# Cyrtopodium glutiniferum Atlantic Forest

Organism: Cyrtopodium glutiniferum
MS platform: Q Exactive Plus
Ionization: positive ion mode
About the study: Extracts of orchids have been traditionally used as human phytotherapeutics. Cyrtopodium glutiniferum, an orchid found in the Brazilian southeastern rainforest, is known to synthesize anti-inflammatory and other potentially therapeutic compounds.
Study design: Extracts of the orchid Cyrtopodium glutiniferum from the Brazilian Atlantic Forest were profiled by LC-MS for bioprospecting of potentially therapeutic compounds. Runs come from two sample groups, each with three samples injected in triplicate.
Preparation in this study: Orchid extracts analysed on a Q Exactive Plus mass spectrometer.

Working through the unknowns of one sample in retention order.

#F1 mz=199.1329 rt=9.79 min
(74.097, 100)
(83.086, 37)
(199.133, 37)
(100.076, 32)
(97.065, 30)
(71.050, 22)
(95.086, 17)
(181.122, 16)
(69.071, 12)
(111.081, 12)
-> The ion is C11H19O3+. Estimated probability 0.99.
Assigned peaks: 69.071: C5H9+ | 71.050: C4H7O+ | 83.086: C6H11+ | 95.086: C7H11+ | 97.065: C6H9O+ | 111.081: C7H11O+ (loss of C4H8O2) | 181.122: C11H17O2+ (loss of H2O) | 199.133: precursor

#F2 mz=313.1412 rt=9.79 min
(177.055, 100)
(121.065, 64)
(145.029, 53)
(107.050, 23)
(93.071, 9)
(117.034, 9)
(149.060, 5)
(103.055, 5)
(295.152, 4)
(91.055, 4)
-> Tentative composition C14H26KO5+. Another ion of the same compound would help confirm this.

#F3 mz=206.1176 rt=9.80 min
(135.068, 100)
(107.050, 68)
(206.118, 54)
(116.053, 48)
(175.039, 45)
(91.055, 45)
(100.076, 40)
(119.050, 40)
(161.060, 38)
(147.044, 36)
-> C12H16NO2+; most likely C12H15NO2 as [M+H]+. No structure assigned. Estimated probability 0.79.
Assigned peaks: 91.055: C7H7+ | 100.076: C5H10NO+ | 107.050: C7H7O+ (loss of C5H9NO) | 119.050: C8H7O+ (loss of C4H9NO) | 135.068: C8H9NO+• | 147.044: C9H7O2+ (loss of C3H9N) | 161.060: C10H9O2+ (loss of C2H7N) | 206.118: precursor

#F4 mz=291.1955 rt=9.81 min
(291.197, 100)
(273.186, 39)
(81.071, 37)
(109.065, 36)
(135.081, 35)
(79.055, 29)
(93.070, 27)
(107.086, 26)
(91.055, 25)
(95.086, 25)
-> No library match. Formula: undetermined. Losses from the precursor: H2O to 273.186. Small ions: 135.081 C9H11O+, 109.065 C7H9O+, 107.086 C8H11+, 95.086 C7H11+, 93.070 C7H9+, 91.055 C7H7+, 81.071 C6H9+, 79.055 C6H7+. Commonly read as 91.055 (benzyl or tropylium), though other structures fit.

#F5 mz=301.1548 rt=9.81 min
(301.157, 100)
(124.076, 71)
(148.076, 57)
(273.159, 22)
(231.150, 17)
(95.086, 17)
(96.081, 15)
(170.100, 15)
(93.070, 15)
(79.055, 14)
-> C17H21N2O3+; most likely C17H20N2O3 as [M+H]+. No structure assigned. Estimated probability 0.82.
Assigned peaks: 79.055: C6H7+ | 93.070: C7H9+ | 95.086: C7H11+ | 96.081: C6H10N+ | 124.076: C7H10NO+ | 148.076: C9H10NO+ | 231.150: C14H19N2O+ (loss of C3H2O2) | 301.157: precursor

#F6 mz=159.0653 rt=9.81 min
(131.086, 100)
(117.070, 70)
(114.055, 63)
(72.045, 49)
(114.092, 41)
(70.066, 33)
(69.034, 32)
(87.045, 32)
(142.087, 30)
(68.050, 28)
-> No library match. Formula: undetermined. Small ions: 114.055 C5H8NO2+, 87.045 C4H7O2+, 68.050 C4H6N+.

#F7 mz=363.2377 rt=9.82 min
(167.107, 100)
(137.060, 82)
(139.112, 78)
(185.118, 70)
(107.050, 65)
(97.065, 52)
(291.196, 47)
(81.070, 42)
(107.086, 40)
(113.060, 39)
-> C18H35O7+; most likely C18H34O7 as [M+H]+. No structure assigned. Estimated probability 0.79.
Assigned peaks: 81.070: C6H9+ | 97.065: C6H9O+ | 107.050: C7H7O+ | 107.086: C8H11+ | 113.060: C6H9O2+ | 137.060: C8H9O2+ | 139.112: C9H15O+ | 167.107: C10H15O2+ | 185.118: C10H17O3+

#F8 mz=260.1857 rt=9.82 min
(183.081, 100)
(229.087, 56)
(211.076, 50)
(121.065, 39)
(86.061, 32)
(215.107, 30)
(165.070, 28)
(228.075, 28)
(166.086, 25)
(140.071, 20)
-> Tentative composition C13H26NO4+. A better scan would help confirm this.

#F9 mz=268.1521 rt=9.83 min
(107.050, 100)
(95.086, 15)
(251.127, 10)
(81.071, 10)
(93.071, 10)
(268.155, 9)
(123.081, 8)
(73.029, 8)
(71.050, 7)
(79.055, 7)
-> C12H23NNaO4+; most likely C12H23NO4 as [M+Na]+. No structure assigned. Another ion of the same compound would help confirm this. Estimated probability 0.74.
Assigned peaks: 71.050: C4H7O+ | 73.029: C3H5O2+ | 79.055: C6H7+ | 81.071: C6H9+ | 93.071: C7H9+ | 95.086: C7H11+ | 107.050: C7H7O+ | 123.081: C8H11O+ | 251.127: C12H20NaO4+ (loss of NH3) | 268.155: precursor

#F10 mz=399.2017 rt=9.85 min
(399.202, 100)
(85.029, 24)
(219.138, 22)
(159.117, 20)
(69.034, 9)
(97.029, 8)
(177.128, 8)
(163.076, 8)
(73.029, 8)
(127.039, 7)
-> C20H31O8+; most likely C20H30O8 as [M+H]+. No structure assigned. Estimated probability 0.82.
Assigned peaks: 69.034: C4H5O+ | 73.029: C3H5O2+ | 85.029: C4H5O2+ | 97.029: C5H5O2+ | 127.039: C6H7O3+ | 159.117: C12H15+ | 163.076: C10H11O2+ | 177.128: C12H17O+ | 219.138: C14H19O2+ | 399.202: precursor

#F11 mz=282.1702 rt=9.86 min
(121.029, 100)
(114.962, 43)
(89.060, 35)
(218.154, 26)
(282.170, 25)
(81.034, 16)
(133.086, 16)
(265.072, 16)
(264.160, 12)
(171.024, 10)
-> C15H24NO4+; most likely C15H23NO4 as [M+H]+. No structure assigned. Estimated probability 0.74.
Chance of each structure for C15H23NO4 [M+H]+: Cycloheximide, CC1CC(C)C(=O)C(C(O)CC2CC(=O)NC(=O)C2)C1 0.06 | Myxofacycline C, CC(C)CCCCC(=O)c1cc(CCCC(=O)O)no1 0.04 | not listed 0.90
Assigned peaks: 81.034: C5H5O+ | 121.029: C7H5O2+ | 218.154: C14H20NO+ (loss of CH2O2 + H2O) | 282.170: precursor

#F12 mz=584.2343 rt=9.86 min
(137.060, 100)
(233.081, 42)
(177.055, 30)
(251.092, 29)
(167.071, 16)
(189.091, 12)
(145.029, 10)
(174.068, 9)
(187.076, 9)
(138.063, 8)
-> Tentatively COc1cc(CC2C(=O)OCC2C(O)c2cc(OC)c(OC3OC(CO)C(O)C(O)C3O)c(OC)c2)ccc1O or a related isomer (C27H34O13, [M+NH4]+). Estimated probability 0.51.
Assigned peaks: 137.060: C8H9O2+ | 145.029: C9H5O2+ | 167.071: C9H11O3+ | 177.055: C10H9O3+ | 187.076: C12H11O2+ | 189.091: C12H13O2+ | 233.081: C13H13O4+ | 251.092: C13H15O5+

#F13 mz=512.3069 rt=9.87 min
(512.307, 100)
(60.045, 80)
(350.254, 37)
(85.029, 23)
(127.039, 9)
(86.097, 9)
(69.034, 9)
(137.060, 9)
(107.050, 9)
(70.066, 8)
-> Tentative composition C23H46NO11+. Estimated probability 0.51.
Assigned peaks: 60.045: C2H6NO+ | 69.034: C4H5O+ | 70.066: C4H8N+ | 85.029: C4H5O2+ | 86.097: C5H12N+ | 107.050: C7H7O+ | 127.039: C6H7O3+ | 137.060: C8H9O2+ | 350.254: C17H36NO6+ | 512.307: precursor

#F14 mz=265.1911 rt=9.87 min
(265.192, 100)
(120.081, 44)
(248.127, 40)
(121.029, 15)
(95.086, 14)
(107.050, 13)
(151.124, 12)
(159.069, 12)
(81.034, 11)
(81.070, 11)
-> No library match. Formula: undetermined. Small ions: 151.124 C9H15N2+, 120.081 C8H10N+, 107.050 C7H7O+, 95.086 C7H11+, 81.070 C6H9+, 81.034 C5H5O+. Commonly read as 120.081 (phenylalanine immonium), though other structures fit.

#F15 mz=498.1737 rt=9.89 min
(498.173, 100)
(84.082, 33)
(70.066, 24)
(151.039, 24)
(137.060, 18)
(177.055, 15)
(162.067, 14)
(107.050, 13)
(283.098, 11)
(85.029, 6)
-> C24H29NNaO9+; most likely C24H29NO9 as [M+Na]+. No structure assigned. Likely class: Organooxygen compounds. Another ion of the same compound would help confirm this. Estimated probability 0.87.
Assigned peaks: 70.066: C4H8N+ | 84.082: C5H10N+ | 85.029: C4H5O2+ | 107.050: C7H7O+ | 137.060: C8H9O2+ | 151.039: C8H7O3+ | 162.067: C10H10O2+• | 177.055: C10H9O3+ | 283.098: C17H15O4+ | 498.173: precursor

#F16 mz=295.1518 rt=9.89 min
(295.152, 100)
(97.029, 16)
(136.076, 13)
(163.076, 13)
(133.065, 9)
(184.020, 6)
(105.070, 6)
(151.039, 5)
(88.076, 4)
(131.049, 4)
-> Tentative composition C14H24NaO5+. Another ion of the same compound would help confirm this. Estimated probability 0.84.
Assigned peaks: 97.029: C5H5O2+ | 105.070: C8H9+ | 131.049: C9H7O+ | 133.065: C9H9O+ | 151.039: C8H7O3+ | 295.152: precursor

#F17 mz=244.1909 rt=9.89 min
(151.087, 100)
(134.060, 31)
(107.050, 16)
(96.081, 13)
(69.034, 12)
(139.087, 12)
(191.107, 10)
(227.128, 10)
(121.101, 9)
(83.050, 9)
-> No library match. Formula: undetermined. Small ions: 96.081 C6H10N+, 83.050 C5H7O+, 69.034 C4H5O+.

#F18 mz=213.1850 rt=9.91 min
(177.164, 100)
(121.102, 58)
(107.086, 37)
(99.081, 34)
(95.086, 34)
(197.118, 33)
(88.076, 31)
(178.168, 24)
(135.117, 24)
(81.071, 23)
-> C13H25O2+; most likely C13H24O2 as [M+H]+. No structure assigned. Estimated probability 0.86.
Assigned peaks: 81.071: C6H9+ | 95.086: C7H11+ | 99.081: C6H11O+ | 107.086: C8H11+ | 135.117: C10H15+ (loss of C3H10O2) | 177.164: C13H21+ (loss of 2 H2O)

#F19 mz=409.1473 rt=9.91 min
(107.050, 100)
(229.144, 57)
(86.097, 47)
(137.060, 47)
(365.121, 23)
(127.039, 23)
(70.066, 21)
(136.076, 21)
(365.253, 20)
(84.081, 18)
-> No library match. Formula: undetermined. Small ions: 136.076 C8H10NO+, 127.039 C6H7O3+, 107.050 C7H7O+, 86.097 C5H12N+, 84.081 C5H10N+, 70.066 C4H8N+. Commonly read as 136.076 (tyrosine immonium), 86.097 (leucine or isoleucine immonium), 84.081 (lysine or pipecolate immonium), though other structures fit.

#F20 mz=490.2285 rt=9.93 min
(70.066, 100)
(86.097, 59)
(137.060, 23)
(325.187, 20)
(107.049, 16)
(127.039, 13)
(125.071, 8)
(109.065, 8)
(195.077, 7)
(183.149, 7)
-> The ion is C22H36NO11+. A better scan would help confirm this. Estimated probability 0.96.
Assigned peaks: 107.049: C7H7O+ | 109.065: C7H9O+ | 127.039: C6H7O3+ | 137.060: C8H9O2+ | 325.187: C14H29O8+

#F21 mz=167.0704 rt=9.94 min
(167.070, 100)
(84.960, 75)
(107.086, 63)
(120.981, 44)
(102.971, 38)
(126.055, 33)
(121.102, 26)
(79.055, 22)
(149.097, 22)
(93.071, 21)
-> C9H11O3+; most likely C9H10O3 as [M+H]+. No structure assigned.

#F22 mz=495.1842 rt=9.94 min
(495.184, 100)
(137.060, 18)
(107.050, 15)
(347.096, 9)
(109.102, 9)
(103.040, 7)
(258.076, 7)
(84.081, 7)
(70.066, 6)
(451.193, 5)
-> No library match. Formula: undetermined. Small ions: 109.102 C8H13+, 107.050 C7H7O+, 103.040 C4H7O3+, 84.081 C5H10N+. Commonly read as 84.081 (lysine or pipecolate immonium), though other structures fit.

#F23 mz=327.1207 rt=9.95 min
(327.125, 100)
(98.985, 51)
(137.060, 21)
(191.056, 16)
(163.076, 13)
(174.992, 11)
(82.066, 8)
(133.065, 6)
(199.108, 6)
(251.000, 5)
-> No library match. Formula: undetermined. Small ions: 133.065 C9H9O+, 82.066 C5H8N+.

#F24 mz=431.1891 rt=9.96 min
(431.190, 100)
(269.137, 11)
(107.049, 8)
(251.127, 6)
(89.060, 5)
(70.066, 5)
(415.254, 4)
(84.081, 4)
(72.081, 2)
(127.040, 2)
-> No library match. Formula: undetermined. Losses from the precursor: C6H10O5 to 269.137, C6H12O6 to 251.127. Small ions: 127.040 C6H7O3+, 107.049 C7H7O+, 89.060 C4H9O2+, 84.081 C5H10N+, 72.081 C4H10N+, 70.066 C4H8N+. Commonly read as 89.060 (polyethylene glycol unit), 84.081 (lysine or pipecolate immonium), 70.066 (proline immonium), though other structures fit.

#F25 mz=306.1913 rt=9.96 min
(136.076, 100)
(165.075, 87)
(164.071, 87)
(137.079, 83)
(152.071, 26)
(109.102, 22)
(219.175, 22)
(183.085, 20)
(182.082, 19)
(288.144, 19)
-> Tentative composition C14H28NO6+. Estimated probability 0.83.
Assigned peaks: 109.102: C8H13+ | 152.071: C8H10NO2+ | 164.071: C9H10NO2+

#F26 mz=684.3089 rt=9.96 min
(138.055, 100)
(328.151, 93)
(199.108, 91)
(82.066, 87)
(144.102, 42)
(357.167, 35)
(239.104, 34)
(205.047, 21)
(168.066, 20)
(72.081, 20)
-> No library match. Formula: undetermined. Small ions: 144.102 C7H14NO2+, 138.055 C7H8NO2+, 82.066 C5H8N+, 72.081 C4H10N+.

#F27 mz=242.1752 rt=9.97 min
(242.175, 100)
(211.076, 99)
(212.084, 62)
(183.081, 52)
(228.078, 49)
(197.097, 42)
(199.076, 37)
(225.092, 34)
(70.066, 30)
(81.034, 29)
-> Tentative composition C13H24NO3+. A better scan would help confirm this. Some main peaks are unassigned, so the spectrum may be mixed.

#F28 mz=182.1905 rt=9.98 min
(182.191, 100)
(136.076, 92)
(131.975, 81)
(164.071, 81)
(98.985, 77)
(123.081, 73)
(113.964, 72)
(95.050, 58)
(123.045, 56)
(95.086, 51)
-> Tentative composition C12H24N+. Some main peaks are unassigned, so the spectrum may be mixed.

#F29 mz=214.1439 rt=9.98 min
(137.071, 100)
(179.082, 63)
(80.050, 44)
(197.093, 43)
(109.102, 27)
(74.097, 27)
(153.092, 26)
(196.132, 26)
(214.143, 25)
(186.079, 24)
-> Tentative composition C11H20NO3+. Some main peaks are unassigned, so the spectrum may be mixed.

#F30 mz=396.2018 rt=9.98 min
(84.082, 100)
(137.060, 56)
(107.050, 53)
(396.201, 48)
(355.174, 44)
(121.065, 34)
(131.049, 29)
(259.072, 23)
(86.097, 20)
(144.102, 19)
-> Tentative composition C20H30NO7+. Estimated probability 0.65.
Assigned peaks: 84.082: C5H10N+ | 86.097: C5H12N+ | 107.050: C7H7O+ | 121.065: C8H9O+ | 131.049: C9H7O+ | 137.060: C8H9O2+ | 144.102: C7H14NO2+ | 396.201: precursor

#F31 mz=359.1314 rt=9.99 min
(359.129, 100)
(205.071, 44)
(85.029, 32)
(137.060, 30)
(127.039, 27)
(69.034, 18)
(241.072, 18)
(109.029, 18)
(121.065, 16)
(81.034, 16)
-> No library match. Formula: undetermined. Small ions: 127.039 C6H7O3+, 121.065 C8H9O+, 109.029 C6H5O2+, 85.029 C4H5O2+, 81.034 C5H5O+, 69.034 C4H5O+.

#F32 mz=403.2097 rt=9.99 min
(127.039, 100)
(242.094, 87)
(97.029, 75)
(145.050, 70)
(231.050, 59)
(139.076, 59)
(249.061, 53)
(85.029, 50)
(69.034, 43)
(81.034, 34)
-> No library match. Formula: undetermined. Small ions: 145.050 C6H9O4+, 127.039 C6H7O3+, 97.029 C5H5O2+, 85.029 C4H5O2+, 81.034 C5H5O+, 69.034 C4H5O+.

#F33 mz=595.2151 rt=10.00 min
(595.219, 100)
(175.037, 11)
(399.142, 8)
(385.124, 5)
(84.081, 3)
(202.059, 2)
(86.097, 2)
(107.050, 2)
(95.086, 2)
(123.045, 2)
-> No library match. Formula: undetermined. Small ions: 123.045 C7H7O2+, 107.050 C7H7O+, 95.086 C7H11+, 86.097 C5H12N+, 84.081 C5H10N+. Commonly read as 86.097 (leucine or isoleucine immonium), 84.081 (lysine or pipecolate immonium), though other structures fit.

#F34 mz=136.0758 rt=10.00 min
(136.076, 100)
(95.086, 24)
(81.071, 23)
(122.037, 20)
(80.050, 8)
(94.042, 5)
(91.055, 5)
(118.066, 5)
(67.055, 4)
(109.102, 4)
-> The ion is C8H10NO+. Estimated probability 1.00.
Assigned peaks: 67.055: C5H7+ (loss of C3H3NO) | 80.050: C5H6N+ (loss of C3H4O) | 81.071: C6H9+ (loss of C2HNO) | 91.055: C7H7+ (loss of CH3NO) | 94.042: C6H6O+• | 118.066: C8H8N+ (loss of H2O) | 136.076: precursor
